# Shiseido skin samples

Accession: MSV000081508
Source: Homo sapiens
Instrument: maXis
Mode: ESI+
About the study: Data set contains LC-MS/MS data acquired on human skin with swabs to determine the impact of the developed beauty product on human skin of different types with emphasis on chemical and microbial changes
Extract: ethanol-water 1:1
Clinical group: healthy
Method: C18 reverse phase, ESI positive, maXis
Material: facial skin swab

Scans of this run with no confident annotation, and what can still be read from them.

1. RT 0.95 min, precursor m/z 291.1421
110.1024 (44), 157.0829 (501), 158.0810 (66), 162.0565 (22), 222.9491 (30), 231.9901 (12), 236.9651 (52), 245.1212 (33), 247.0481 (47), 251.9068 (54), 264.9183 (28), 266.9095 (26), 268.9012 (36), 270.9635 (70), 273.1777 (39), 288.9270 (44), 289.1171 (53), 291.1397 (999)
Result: C11H24NaO7+; most likely C11H24O7 as [M+Na]+. No structure assigned. This ion alone may not settle the call. Confidence 0.82.
Peak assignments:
157.0829: C6H14NaO3+ (loss of C5H10O4)
291.1397: C11H24NaO7+ (precursor)

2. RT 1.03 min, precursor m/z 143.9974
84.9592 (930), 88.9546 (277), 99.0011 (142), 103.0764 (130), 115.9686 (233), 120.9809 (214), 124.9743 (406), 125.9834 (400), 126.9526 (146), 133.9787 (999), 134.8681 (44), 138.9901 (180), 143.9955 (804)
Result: Reads as inorganic or metal-containing ion. This scan alone may not settle the call. Confidence 0.77.

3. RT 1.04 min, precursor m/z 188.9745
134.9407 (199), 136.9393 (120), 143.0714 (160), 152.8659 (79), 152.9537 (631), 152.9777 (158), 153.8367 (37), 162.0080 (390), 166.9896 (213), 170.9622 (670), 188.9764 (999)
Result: Reads as inorganic or metal-containing ion. Confidence 0.80.

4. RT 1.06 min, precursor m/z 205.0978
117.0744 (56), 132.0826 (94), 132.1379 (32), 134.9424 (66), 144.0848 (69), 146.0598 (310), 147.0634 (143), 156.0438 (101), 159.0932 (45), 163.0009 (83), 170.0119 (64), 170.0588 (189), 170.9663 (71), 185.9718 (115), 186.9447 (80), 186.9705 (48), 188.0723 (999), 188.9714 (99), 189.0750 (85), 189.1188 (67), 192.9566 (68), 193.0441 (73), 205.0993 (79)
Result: C11H13N2O2+; most likely C11H12N2O2 as [M+H]+. No structure assigned. Confidence 0.89.
Possible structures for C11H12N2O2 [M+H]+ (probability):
Tryptophan, NC(Cc1c[nH]c2ccccc12)C(=O)O (23%)
2-(1H-indol-3-ylmethylamino)acetic acid, O=C(O)CNCc1c[nH]c2ccccc12 (4%)
other (73%)
Peak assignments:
132.0826: C9H10N+ (loss of C2H3NO2)
146.0598: C9H8NO+ (loss of C2H5NO)
156.0438: C10H6NO+ (loss of CH7NO)
159.0932: C10H11N2+ (loss of CH2O2)
170.0588: C11H8NO+ (loss of H2O + NH3)
188.0723: C11H10NO2+ (loss of NH3)
205.0993: C11H13N2O2+ (precursor)

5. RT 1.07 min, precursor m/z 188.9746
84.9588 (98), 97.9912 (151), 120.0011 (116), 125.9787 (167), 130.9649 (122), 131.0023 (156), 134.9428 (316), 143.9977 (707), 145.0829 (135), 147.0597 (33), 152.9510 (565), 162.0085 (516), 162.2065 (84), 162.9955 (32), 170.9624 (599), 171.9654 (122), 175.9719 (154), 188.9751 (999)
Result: Reads as inorganic or metal-containing ion. This scan alone may not settle the call. Confidence 0.76.

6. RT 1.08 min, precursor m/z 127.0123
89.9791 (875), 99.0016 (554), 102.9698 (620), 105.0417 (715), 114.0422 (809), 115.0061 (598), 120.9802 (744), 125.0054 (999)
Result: Reads as inorganic or metal-containing ion. This scan alone may not settle the call. Confidence 0.59.

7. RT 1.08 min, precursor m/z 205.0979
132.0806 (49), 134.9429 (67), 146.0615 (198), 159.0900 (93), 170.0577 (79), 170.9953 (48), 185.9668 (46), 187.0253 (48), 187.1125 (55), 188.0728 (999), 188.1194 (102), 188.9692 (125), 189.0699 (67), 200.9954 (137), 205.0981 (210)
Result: C11H13N2O2+; most likely C11H12N2O2 as [M+H]+. No structure assigned. This scan alone may not settle the call. Confidence 0.82.
Possible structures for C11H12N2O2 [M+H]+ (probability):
Tryptophan, NC(Cc1c[nH]c2ccccc12)C(=O)O (20%)
2-(1H-indol-3-ylmethylamino)acetic acid, O=C(O)CNCc1c[nH]c2ccccc12 (4%)
other (76%)
Peak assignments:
132.0806: C9H10N+ (loss of C2H3NO2)
146.0615: C9H8NO+ (loss of C2H5NO)
159.0900: C10H11N2+ (loss of CH2O2)
188.0728: C11H10NO2+ (loss of NH3)
205.0981: C11H13N2O2+ (precursor)

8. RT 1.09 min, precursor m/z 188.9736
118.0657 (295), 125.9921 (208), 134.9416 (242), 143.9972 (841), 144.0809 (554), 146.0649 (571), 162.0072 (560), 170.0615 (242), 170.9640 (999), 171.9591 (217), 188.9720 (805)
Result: Reads as inorganic or metal-containing ion. This scan alone may not settle the call. Confidence 0.75.

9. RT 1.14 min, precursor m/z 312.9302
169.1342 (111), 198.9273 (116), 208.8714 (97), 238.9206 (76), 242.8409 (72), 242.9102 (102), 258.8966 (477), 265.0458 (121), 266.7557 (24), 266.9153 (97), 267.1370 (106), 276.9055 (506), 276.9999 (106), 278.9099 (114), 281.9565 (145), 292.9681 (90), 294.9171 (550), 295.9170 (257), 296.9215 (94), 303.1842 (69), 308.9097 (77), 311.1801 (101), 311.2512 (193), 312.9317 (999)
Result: Precursor loses H2O to 294.9171, 3 H2O to 258.8966.

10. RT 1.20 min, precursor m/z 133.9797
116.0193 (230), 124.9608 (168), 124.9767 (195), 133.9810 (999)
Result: Reads as inorganic or metal-containing ion. This scan alone may not settle the call. Confidence 0.77.

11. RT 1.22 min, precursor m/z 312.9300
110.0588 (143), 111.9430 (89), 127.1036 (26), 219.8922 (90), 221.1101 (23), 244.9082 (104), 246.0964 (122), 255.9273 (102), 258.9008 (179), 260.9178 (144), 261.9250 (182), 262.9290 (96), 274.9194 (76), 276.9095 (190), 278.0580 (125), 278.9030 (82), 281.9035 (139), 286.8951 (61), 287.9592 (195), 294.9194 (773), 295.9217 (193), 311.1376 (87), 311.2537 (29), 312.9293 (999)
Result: Reads as inorganic or metal-containing ion. This scan alone may not settle the call. Confidence 0.70.

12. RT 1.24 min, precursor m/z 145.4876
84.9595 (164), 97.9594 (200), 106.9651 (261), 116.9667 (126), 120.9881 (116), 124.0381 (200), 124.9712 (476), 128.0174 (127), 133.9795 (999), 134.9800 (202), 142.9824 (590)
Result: Reads as inorganic or metal-containing ion. Confidence 0.80.

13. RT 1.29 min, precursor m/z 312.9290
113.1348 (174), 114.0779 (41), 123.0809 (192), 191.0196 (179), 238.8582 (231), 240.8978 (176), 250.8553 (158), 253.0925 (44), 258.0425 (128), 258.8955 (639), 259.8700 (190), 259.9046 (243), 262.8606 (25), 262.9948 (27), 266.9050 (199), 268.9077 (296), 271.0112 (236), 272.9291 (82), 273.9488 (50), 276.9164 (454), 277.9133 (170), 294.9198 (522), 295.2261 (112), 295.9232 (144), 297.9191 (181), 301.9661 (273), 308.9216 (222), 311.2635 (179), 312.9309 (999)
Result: Reads as inorganic or metal-containing ion. This scan alone may not settle the call. Confidence 0.68.

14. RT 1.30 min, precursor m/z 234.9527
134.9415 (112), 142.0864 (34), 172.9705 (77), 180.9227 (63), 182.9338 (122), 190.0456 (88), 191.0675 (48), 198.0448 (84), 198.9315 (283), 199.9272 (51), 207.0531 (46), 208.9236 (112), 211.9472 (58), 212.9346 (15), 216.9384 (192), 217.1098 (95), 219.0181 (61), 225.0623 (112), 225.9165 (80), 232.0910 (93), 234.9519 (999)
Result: Reads as inorganic or metal-containing ion. This scan alone may not settle the call. Confidence 0.78.

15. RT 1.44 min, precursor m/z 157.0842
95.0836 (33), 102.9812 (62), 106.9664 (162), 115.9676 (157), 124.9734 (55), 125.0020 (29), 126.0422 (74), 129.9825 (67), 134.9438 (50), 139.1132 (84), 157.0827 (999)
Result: Tentative composition C6H14NaO3+. This scan alone may not settle the call.

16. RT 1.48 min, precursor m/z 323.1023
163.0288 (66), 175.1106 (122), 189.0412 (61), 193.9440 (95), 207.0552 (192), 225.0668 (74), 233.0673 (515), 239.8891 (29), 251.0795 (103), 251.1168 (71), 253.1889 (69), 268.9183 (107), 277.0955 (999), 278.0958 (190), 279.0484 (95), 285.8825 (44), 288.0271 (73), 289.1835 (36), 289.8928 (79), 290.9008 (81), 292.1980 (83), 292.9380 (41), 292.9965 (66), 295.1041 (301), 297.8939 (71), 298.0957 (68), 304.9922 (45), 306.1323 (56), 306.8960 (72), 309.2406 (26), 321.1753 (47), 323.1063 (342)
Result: Tentative composition C18H15N2O4+. This scan alone may not settle the call. Confidence 0.74.
Peak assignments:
207.0552: C13H7N2O+ (loss of C5H8O3)
225.0668: C13H9N2O2+ (loss of C5H6O2)
251.0795: C15H11N2O2+ (loss of C3H4O2)
251.1168: C16H15N2O+ (loss of C2O3)
277.0955: C17H13N2O2+ (loss of CH2O2)
323.1063: C18H15N2O4+ (precursor)
